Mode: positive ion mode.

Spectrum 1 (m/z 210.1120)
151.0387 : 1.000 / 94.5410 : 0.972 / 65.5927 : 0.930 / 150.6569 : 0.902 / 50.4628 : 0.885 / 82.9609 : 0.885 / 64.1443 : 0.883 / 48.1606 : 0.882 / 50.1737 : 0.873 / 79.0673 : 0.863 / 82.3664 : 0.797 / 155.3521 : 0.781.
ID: Ion formula probably C11H16NO3+. Some main peaks are unassigned, so the spectrum may be mixed. The spectrum may be mixed. Observed at 910 s. Collision energy 50.

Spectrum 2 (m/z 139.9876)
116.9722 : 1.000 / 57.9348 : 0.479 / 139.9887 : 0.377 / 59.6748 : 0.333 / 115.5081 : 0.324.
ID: Likely inorganic or metal-containing ion. A better scan would help confirm this. Observed at 911 s. Collision energy 50.

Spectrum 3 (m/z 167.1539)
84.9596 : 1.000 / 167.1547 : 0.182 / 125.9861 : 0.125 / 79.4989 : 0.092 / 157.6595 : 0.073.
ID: Likely inorganic or metal-containing ion. A better scan would help confirm this. The spectrum may be mixed. Observed at 911 s. Collision energy 50.

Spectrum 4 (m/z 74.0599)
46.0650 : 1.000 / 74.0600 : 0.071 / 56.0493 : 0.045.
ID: Tentatively Dimethylformamide, CN(C)C=O (C3H7NO, [M+H]+). The spectrum may be mixed. Observed at 912 s. Collision energy 50.
Candidates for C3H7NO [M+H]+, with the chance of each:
  Dimethylformamide, CN(C)C=O: 0.53
  N-Methylacetamide, CNC(C)=O: 0.13
  Aminoacetone, CC(=O)CN: 0.04
  Propanamide, CCC(N)=O: 0.03
  none of these: 0.27
Annotated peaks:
  46.0650 C2H8N+ (CO lost)
  56.0493 C3H6N+ (H2O lost)
  74.0600 C3H8NO+ precursor

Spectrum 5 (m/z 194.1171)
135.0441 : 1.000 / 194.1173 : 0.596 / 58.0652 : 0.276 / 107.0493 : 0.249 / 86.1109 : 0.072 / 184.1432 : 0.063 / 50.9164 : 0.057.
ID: Mass differences fit C3H9N to 135.0441. Observed at 914 s. Collision energy 50.

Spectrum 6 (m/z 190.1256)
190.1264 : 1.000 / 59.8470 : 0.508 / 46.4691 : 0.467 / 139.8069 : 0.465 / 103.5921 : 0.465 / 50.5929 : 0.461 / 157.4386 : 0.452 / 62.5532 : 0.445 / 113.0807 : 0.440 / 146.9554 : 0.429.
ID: Composition C9H20NOS+; not identified further. A better scan would help confirm this. Some main peaks are unassigned, so the spectrum may be mixed. Observed at 915 s. Collision energy 50.

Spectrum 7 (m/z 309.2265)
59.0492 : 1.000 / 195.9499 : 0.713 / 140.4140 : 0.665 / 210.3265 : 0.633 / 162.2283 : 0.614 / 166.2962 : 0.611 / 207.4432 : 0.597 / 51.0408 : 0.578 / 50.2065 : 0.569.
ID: Ion formula probably C15H33O6+. Some main peaks are unassigned, so the spectrum may be mixed. Observed at 916 s. Collision energy 50.

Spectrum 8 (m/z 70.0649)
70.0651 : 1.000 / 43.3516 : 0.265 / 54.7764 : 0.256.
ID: Ion formula probably C4H8N+. This ion alone may not settle the call. Observed at 917 s. Collision energy 50.

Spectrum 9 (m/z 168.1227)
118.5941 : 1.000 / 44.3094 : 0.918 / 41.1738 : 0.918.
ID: Composition C6H18NO4+; not identified further. This ion alone may not settle the call. Some main peaks are unassigned, so the spectrum may be mixed. The spectrum may be mixed. Observed at 918 s. Collision energy 50.

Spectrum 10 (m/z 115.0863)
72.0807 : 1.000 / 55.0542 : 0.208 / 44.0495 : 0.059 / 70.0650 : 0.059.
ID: C5H11N2O+; most likely C5H10N2O as [M+H]+. No structure assigned. The spectrum may be mixed. Observed at 919 s. Collision energy 50.
Annotated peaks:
  44.0495 C2H6N+ (C3H5NO lost)
  55.0542 C4H7+ (CH4N2O lost)
  70.0650 C4H8N+ (CH3NO lost)
  72.0807 C4H10N+ (HNCO lost)

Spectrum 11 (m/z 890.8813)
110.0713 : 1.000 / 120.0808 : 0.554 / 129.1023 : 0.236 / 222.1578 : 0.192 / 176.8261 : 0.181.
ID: Unassigned. The spectrum may be mixed. Observed at 922 s. Collision energy 50.

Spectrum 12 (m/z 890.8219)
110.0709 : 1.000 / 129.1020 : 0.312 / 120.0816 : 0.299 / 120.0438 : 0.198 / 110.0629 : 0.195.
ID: Unassigned. The spectrum may be mixed. Observed at 924 s. Collision energy 50.

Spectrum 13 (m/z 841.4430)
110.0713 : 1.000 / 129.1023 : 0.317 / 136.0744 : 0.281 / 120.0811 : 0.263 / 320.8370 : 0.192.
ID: Unknown. The spectrum may be mixed. Observed at 924 s. Collision energy 50.

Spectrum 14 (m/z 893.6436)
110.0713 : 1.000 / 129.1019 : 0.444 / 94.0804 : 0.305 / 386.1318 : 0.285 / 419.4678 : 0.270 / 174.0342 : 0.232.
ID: No confident match or formula. Observed at 929 s. Collision energy 50.

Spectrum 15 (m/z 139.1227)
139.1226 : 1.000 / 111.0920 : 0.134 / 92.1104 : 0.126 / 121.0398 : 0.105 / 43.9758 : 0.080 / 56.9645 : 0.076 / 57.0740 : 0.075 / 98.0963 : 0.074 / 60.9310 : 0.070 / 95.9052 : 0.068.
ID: Ion formula probably C8H15N2+. Observed at 930 s. Collision energy 50.

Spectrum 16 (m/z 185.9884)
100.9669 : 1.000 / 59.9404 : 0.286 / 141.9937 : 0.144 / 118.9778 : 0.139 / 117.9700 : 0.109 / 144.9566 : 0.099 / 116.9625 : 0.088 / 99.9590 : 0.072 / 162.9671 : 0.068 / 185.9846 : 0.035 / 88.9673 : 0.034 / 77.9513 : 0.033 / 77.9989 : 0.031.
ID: Likely inorganic or metal-containing ion. The spectrum may be mixed. Observed at 935 s. Collision energy 50.

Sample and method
Mass spectrometer: Thermo Orbitrap Exploris 240
Run type: blank
Study: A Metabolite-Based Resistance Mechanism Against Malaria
